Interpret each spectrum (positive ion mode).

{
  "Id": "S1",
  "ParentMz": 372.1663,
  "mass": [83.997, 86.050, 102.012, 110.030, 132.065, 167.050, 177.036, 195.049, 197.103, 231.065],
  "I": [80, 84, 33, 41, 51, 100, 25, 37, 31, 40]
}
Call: Low-mass fragments fit 132.065 C5H10NO3+. It comes off at 2.8 min.

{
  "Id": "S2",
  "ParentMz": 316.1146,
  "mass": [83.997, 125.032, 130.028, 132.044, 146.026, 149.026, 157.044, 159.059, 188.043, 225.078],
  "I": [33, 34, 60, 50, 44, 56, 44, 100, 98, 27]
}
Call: Not annotated. It comes off at 3.0 min.

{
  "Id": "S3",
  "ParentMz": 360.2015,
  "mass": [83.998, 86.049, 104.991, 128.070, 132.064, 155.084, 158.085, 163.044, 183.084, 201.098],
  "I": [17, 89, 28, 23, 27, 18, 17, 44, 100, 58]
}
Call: Low-mass fragments fit 132.064 C5H10NO3+. It comes off at 3.1 min.

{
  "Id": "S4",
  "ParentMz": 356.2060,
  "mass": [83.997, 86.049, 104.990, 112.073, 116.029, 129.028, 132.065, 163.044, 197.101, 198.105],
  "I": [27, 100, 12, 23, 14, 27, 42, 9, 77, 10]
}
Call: Low-mass fragments fit 132.065 C5H10NO3+. It comes off at 3.2 min.

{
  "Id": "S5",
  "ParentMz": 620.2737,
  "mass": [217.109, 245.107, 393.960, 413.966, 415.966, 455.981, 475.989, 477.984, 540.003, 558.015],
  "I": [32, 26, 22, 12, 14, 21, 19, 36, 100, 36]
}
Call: Best ion formula, uncertain: C29H42N5O8S+. This spectrum alone may not be enough to confirm it. Much of the strong signal is not assigned to this ion. It comes off at 3.3 min.

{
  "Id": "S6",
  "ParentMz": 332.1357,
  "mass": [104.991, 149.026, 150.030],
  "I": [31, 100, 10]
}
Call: Best ion formula, uncertain: C14H22NO8+. Confidence 0.51. It comes off at 3.8 min.

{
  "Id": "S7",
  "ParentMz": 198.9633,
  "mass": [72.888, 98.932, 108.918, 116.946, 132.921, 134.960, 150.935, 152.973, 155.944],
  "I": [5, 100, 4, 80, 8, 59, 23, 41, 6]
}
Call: Reads as inorganic or metal-containing ion. Confidence 0.80. It comes off at 4.1 min.

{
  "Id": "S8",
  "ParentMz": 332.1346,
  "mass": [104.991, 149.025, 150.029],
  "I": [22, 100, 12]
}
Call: Best ion formula, uncertain: C14H22NO8+. Confidence 0.51. It comes off at 4.2 min.

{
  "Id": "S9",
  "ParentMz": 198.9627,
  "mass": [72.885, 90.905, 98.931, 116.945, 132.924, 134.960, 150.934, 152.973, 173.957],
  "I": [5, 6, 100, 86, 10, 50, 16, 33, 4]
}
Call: Reads as inorganic or metal-containing ion. Confidence 0.80. It comes off at 4.2 min.

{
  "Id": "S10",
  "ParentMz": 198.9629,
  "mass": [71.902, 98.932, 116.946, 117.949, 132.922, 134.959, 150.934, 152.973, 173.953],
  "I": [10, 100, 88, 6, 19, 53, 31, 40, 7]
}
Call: Reads as inorganic or metal-containing ion. Confidence 0.80. It comes off at 4.2 min.

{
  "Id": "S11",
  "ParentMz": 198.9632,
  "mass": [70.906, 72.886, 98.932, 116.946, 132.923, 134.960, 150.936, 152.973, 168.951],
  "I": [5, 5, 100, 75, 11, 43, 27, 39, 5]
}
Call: Reads as inorganic or metal-containing ion. Confidence 0.80. It comes off at 4.2 min.

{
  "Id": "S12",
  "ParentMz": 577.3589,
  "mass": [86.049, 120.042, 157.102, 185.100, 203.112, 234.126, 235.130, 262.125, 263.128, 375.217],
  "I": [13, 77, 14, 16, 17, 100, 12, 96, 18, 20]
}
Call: Low-mass fragments fit 157.102 C12H13+. It comes off at 4.3 min.

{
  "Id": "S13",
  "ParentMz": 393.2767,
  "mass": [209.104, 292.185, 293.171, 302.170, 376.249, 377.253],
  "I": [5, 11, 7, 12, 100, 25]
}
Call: Losses from the precursor: NH3 to 376.249. Tentative formulas, best first: C22H37N2O4+ 0.76. Top candidate: [M+H]+ of C22H36N2O4. It comes off at 4.5 min.

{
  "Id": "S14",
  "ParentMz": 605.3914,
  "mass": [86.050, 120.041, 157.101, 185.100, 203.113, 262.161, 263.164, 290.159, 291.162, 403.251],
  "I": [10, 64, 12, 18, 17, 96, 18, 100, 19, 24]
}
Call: Low-mass fragments fit 157.101 C12H13+. It comes off at 4.6 min.

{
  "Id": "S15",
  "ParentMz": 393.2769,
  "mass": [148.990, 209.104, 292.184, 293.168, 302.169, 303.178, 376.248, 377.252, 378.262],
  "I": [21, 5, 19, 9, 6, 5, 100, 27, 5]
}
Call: Losses from the precursor: NH3 to 376.248. Tentative formulas, best first: C22H37N2O4+ 0.76. It comes off at 4.6 min.

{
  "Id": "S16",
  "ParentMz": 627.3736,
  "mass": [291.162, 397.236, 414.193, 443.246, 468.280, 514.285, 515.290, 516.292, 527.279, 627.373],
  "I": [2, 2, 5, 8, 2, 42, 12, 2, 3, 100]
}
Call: Unassigned. It comes off at 4.6 min.

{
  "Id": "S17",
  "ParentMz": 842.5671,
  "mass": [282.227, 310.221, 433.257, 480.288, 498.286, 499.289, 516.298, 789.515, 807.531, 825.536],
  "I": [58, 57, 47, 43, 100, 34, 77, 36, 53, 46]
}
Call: Losses from the precursor: NH3 to 825.536, H2O + NH3 to 807.531. It comes off at 5.5 min.

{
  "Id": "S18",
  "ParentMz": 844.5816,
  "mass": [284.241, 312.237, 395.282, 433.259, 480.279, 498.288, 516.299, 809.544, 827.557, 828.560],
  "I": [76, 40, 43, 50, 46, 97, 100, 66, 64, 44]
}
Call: Losses from the precursor: NH3 to 827.557, H2O + NH3 to 809.544. It comes off at 5.6 min.

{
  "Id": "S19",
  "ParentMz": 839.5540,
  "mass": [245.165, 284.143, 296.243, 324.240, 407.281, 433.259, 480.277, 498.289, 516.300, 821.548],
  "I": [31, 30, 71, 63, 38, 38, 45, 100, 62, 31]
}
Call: No confident match or formula. It comes off at 5.6 min.

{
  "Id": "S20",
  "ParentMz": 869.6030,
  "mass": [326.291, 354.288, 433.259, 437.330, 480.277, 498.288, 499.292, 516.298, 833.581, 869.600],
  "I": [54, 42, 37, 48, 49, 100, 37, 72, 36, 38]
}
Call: Losses from the precursor: 2 H2O to 833.581. It comes off at 6.1 min.

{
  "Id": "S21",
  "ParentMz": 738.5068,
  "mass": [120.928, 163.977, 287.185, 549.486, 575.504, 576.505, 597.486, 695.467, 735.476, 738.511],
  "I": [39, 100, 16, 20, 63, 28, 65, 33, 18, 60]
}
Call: Best ion formula, uncertain: C41H73NO8P+. It comes off at 6.2 min.

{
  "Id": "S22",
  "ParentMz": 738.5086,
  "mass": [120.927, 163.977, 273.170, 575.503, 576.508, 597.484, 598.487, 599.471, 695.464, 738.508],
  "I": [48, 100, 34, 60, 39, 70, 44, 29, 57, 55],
  "ann": ["", "", "C14H25O5+", "C37H67O4+", "", "", "", "C38H63O5+", "C39H68O8P+ (C2H5N lost)", "C41H73NO8P+ precursor"]
}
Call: Best ion formula, uncertain: C41H73NO8P+. Confidence 0.57. It comes off at 6.2 min.

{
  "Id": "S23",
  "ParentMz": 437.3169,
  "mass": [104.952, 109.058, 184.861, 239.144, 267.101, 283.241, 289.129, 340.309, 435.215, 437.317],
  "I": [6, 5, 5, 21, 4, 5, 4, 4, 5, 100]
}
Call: Best ion formula, uncertain: C28H41N2O2+. It comes off at 6.5 min.

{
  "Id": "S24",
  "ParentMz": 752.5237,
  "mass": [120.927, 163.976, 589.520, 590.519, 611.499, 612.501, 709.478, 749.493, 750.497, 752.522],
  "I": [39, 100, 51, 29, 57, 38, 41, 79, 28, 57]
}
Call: Best ion formula, uncertain: C40H76NNaO8P+. It comes off at 6.6 min.

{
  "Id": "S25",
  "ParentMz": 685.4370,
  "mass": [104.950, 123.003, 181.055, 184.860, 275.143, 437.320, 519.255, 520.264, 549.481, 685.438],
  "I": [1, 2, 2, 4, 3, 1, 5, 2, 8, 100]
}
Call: Best ion formula, uncertain: C42H63NaO4P+. Another ion of the same compound would help confirm this. It comes off at 6.7 min.

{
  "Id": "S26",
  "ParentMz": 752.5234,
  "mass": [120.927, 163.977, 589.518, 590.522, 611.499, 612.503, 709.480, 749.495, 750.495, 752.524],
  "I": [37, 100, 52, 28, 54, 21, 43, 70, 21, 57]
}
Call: Best ion formula, uncertain: C40H76NNaO8P+. It comes off at 6.7 min.

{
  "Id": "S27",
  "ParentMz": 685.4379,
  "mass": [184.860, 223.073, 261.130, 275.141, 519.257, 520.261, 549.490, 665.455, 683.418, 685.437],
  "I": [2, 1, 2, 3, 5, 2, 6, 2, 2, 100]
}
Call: The ion is C42H63NaO4P+. Another ion of the same compound would help confirm this. It comes off at 6.7 min.

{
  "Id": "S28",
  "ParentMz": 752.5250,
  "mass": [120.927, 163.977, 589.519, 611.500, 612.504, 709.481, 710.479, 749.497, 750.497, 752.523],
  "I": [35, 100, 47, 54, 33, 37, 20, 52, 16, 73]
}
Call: Best ion formula, uncertain: C40H76NNaO8P+. It comes off at 6.7 min.

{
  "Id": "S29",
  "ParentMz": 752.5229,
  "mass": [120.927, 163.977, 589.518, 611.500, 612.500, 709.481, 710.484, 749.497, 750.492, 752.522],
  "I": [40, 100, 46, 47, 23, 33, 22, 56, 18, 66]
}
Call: Best ion formula, uncertain: C40H76NNaO8P+. It comes off at 6.8 min.

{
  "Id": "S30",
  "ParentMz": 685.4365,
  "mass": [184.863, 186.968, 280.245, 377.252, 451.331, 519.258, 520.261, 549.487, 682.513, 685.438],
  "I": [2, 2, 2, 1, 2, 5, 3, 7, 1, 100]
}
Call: Best ion formula, uncertain: C42H63NaO4P+. Another ion of the same compound would help confirm this. It comes off at 6.8 min.

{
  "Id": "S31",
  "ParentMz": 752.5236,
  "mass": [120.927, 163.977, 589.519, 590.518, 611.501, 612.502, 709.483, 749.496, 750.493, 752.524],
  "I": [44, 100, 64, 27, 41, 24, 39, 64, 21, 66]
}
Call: Best ion formula, uncertain: C40H76NNaO8P+. It comes off at 6.8 min.

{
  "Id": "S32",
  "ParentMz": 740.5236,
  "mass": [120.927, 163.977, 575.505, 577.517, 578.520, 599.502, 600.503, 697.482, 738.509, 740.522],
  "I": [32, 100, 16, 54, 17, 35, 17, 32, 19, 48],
  "ann": ["", "", "", "", "", "C37H68NaO4+", "", "C37H71NaO8P+ (C2H5N lost)", "", "C39H76NNaO8P+ precursor"]
}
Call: Best ion formula, uncertain: C39H76NNaO8P+. Class: Glycerophospholipids. Confidence 0.80. It comes off at 6.9 min.

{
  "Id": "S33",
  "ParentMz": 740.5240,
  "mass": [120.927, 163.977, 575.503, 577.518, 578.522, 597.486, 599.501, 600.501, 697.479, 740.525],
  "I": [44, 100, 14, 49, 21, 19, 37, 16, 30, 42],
  "ann": ["", "", "", "", "", "", "C37H68NaO4+", "", "C37H71NaO8P+ (C2H5N lost)", "C39H76NNaO8P+ precursor"]
}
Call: Best ion formula, uncertain: C39H76NNaO8P+. Class: Glycerophospholipids. Confidence 0.80. It comes off at 7.0 min.

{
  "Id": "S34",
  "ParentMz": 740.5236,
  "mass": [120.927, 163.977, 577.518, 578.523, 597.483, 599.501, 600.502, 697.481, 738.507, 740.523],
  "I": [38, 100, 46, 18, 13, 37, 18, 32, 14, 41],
  "ann": ["", "", "", "", "", "C37H68NaO4+", "", "C37H71NaO8P+ (C2H5N lost)", "", "C39H76NNaO8P+ precursor"]
}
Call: Best ion formula, uncertain: C39H76NNaO8P+. Class: Glycerophospholipids. Confidence 0.80. It comes off at 7.0 min.

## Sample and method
Source: Photobacterium galatheae
Mass spectrometer: impact HD
Study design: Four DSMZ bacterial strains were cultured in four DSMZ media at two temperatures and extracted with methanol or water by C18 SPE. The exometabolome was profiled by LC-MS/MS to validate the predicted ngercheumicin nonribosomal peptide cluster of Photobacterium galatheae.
Medium: DSMZ medium 535
Setting: growth temperature 30 C
Extract: water
Strain: DSM 100496
Study: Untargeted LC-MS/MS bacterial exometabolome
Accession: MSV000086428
